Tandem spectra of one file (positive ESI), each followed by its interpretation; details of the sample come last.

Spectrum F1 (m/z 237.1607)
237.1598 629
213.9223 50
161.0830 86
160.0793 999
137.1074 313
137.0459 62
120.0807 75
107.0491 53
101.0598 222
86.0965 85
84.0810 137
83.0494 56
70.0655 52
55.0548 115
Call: Tentative composition C13H21N2O2+. It comes off at 87 s.

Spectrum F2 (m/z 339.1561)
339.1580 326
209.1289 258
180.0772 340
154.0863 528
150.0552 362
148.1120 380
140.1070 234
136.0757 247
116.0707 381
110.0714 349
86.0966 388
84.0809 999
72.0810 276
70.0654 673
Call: Tentative composition C16H23N2O6+. This scan alone may not settle the call. (p = 0.61). It comes off at 89 s.
Assigned peaks: 70.0654: C4H8N+; 72.0810: C4H10N+; 84.0809: C5H10N+; 86.0966: C5H12N+; 116.0707: C5H10NO2+; 136.0757: C8H10NO+; 140.1070: C8H14NO+; 148.1120: C10H14N+; 150.0552: C8H8NO2+; 154.0863: C8H12NO2+; 180.0772: C10H12O3+•; 209.1289: C11H17N2O2+; 339.1580: C16H23N2O6+ precursor

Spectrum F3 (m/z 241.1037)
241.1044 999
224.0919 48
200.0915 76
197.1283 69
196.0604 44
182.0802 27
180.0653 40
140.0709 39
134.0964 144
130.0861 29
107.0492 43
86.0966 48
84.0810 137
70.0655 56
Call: No formula scored well. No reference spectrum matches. It comes off at 90 s.

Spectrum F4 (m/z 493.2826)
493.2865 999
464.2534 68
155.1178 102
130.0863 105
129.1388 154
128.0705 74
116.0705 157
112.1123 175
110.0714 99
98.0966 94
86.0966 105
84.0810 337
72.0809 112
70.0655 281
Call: By mass alone: 129.1388 C7H17N2+, 116.0705 C5H10NO2+, 112.1123 C7H14N+, 98.0966 C6H12N+, 86.0966 C5H12N+, 84.0810 C5H10N+, 72.0809 C4H10N+, 70.0655 C4H8N+. Commonly read as 86.0966 (leucine or isoleucine immonium), 84.0810 (lysine or pipecolate immonium), 70.0655 (proline immonium), though other structures fit. No formula scored well. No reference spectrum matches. It comes off at 92 s.

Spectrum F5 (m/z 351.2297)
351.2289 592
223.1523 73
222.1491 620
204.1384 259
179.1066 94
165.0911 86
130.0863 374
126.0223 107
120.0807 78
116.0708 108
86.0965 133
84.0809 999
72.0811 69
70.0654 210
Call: Tentative composition C19H31N2O4+. This scan alone may not settle the call. (p = 0.58). It comes off at 92 s.
Assigned peaks: 70.0654: C4H8N+; 72.0811: C4H10N+; 84.0809: C5H10N+; 86.0965: C5H12N+; 116.0708: C5H10NO2+; 120.0807: C8H10N+; 130.0863: C6H12NO2+; 165.0911: C10H13O2+; 179.1066: C11H15O2+; 204.1384: C13H18NO+; 222.1491: C13H20NO2+; 351.2289: C19H31N2O4+ precursor

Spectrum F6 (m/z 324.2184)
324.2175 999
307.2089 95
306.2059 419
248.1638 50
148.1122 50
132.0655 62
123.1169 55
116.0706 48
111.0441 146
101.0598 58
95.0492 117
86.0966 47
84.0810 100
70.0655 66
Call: Likely formula C18H29NO4 ([M+H]+, ion C18H30NO4+). (p = 0.73). It comes off at 93 s.
Assigned peaks: 70.0655: C4H8N+; 84.0810: C5H10N+; 86.0966: C5H12N+; 95.0492: C6H7O+; 101.0598: C5H9O2+; 111.0441: C6H7O2+; 116.0706: C5H10NO2+; 123.1169: C9H15+; 132.0655: C5H10NO3+; 148.1122: C10H14N+; 248.1638: C15H22NO2+ (loss of C3H8O2); 306.2059: C18H28NO3+ (loss of H2O); 324.2175: C18H30NO4+ precursor

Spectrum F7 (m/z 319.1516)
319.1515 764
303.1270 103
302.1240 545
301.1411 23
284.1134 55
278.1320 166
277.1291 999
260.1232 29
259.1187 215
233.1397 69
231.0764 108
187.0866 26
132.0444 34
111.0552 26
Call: Tentative composition C14H19N6O3+. (p = 0.77). It comes off at 97 s.
Assigned peaks: 231.0764: C12H11N2O3+ (loss of C2H8N4); 233.1397: C12H17N4O+ (loss of C2H2N2O2); 259.1187: C13H15N4O2+ (loss of CH4N2O); 277.1291: C13H17N4O3+ (loss of CH2N2); 284.1134: C14H14N5O2+ (loss of H2O + NH3); 302.1240: C14H16N5O3+ (loss of NH3); 319.1515: C14H19N6O3+ precursor

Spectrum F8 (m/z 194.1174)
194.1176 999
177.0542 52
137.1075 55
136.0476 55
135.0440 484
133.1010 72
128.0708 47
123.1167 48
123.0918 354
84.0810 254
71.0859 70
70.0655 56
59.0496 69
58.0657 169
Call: Likely formula C11H15NO2 ([M+H]+, ion C11H16NO2+). (p = 0.87). It comes off at 99 s.
Assigned peaks: 58.0657: C3H8N+; 59.0496: C3H7O+; 70.0655: C4H8N+; 71.0859: C5H11+; 84.0810: C5H10N+; 123.1167: C9H15+ (loss of C2HNO2); 128.0708: C6H10NO2+ (loss of C5H6); 135.0440: C8H7O2+ (loss of C3H9N); 194.1176: C11H16NO2+ precursor
Chance of each structure for C11H15NO2 [M+H]+: CNC(C)Cc1cccc(C(=O)O)c1 (in silico), p=6%; 3,4-Methylenedioxy-N-methylamphetamine (MDMA), CNC(C)Cc1ccc2c(c1)OCO2, p=4%; 2-[1-(methylamino)ethyl]-2,3-dihydro-1-benzofuran-4-ol, CNC(C)C1Cc2c(O)cccc2O1, p=4%; none of these, p=86%

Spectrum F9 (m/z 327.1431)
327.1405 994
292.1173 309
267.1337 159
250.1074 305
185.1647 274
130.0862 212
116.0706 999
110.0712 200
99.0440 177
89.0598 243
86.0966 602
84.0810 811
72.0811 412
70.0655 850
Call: By mass alone: 116.0706 C5H10NO2+, 89.0598 C4H9O2+, 86.0966 C5H12N+, 84.0810 C5H10N+, 72.0811 C4H10N+, 70.0655 C4H8N+. Commonly read as 89.0598 (polyethylene glycol unit), 86.0966 (leucine or isoleucine immonium), 84.0810 (lysine or pipecolate immonium), though other structures fit. No formula scored well. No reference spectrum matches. It comes off at 109 s.

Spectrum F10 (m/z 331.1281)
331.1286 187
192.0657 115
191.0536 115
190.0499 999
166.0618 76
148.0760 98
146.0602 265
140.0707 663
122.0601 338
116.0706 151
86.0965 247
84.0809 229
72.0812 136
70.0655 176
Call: Tentative composition C17H19N2O5+. (p = 0.50). It comes off at 110 s.
Assigned peaks: 70.0655: C4H8N+; 72.0812: C4H10N+; 84.0809: C5H10N+; 86.0965: C5H12N+; 116.0706: C5H10NO2+; 122.0601: C7H8NO+; 140.0707: C7H10NO2+; 146.0602: C9H8NO+; 148.0760: C9H10NO+; 190.0499: C10H8NO3+; 192.0657: C10H10NO3+; 331.1286: C17H19N2O5+ precursor

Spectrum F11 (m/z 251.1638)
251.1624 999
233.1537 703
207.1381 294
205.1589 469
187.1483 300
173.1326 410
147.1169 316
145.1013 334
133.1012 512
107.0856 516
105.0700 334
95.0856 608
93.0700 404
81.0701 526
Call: Mass differences fit H2O to 233.1537, CH2O2 to 205.1589, CH2O2 + H2O to 187.1483. By mass alone: 173.1326 C13H17+, 147.1169 C11H15+, 145.1013 C11H13+, 107.0856 C8H11+, 105.0700 C8H9+, 95.0856 C7H11+, 93.0700 C7H9+, 81.0701 C6H9+. No formula scored well. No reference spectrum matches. It comes off at 118 s.

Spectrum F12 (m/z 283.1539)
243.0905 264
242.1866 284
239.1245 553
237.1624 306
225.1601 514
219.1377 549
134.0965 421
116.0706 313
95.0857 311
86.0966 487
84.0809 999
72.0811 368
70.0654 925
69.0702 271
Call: Mass differences fit CH2O2 + H2O to 219.1377. By mass alone: 134.0965 C9H12N+, 116.0706 C5H10NO2+, 95.0857 C7H11+, 86.0966 C5H12N+, 84.0809 C5H10N+, 72.0811 C4H10N+, 70.0654 C4H8N+, 69.0702 C5H9+. Commonly read as 86.0966 (leucine or isoleucine immonium), 84.0809 (lysine or pipecolate immonium), 70.0654 (proline immonium), though other structures fit. No formula scored well. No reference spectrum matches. It comes off at 122 s.

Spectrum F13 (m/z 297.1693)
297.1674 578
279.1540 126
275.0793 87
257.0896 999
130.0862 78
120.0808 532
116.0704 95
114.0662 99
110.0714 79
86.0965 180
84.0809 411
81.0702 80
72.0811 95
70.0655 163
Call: By mass alone: 120.0808 C8H10N+, 116.0704 C5H10NO2+, 86.0965 C5H12N+, 84.0809 C5H10N+, 81.0702 C6H9+, 72.0811 C4H10N+, 70.0655 C4H8N+. Commonly read as 120.0808 (phenylalanine immonium), 86.0965 (leucine or isoleucine immonium), 84.0809 (lysine or pipecolate immonium), though other structures fit. No formula scored well. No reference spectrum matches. It comes off at 142 s.

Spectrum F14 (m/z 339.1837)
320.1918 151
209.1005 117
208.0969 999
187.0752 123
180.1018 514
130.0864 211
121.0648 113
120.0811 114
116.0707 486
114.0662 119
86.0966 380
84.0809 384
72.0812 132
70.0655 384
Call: By mass alone: 120.0811 C8H10N+, 116.0707 C5H10NO2+, 86.0966 C5H12N+, 84.0809 C5H10N+, 72.0812 C4H10N+, 70.0655 C4H8N+. Commonly read as 86.0966 (leucine or isoleucine immonium), 84.0809 (lysine or pipecolate immonium), 70.0655 (proline immonium), though other structures fit. No formula scored well. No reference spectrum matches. It comes off at 146 s.

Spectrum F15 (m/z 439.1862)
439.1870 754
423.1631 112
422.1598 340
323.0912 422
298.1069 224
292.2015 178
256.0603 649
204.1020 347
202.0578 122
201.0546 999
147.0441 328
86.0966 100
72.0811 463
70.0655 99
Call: Likely formula C24H26N2O6 ([M+H]+, ion C24H27N2O6+). (p = 0.85). It comes off at 148 s.
Assigned peaks: 70.0655: C4H8N+; 72.0811: C4H10N+; 86.0966: C5H12N+; 147.0441: C9H7O2+; 201.0546: C12H9O3+; 204.1020: C12H14NO2+; 256.0603: C14H10NO4+; 298.1069: C17H16NO4+; 323.0912: C19H15O5+; 422.1598: C24H24NO6+ (loss of NH3); 439.1870: C24H27N2O6+ precursor

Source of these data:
Species: Mus musculus
Instrument: Q Exactive
Study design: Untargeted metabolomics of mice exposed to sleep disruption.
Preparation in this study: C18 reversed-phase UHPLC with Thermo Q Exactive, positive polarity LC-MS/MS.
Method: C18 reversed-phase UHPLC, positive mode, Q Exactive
Treatment: sleep disruption (group not specified)
Strain: C57BL/6N
Data set: ONR MouseStudy
MassIVE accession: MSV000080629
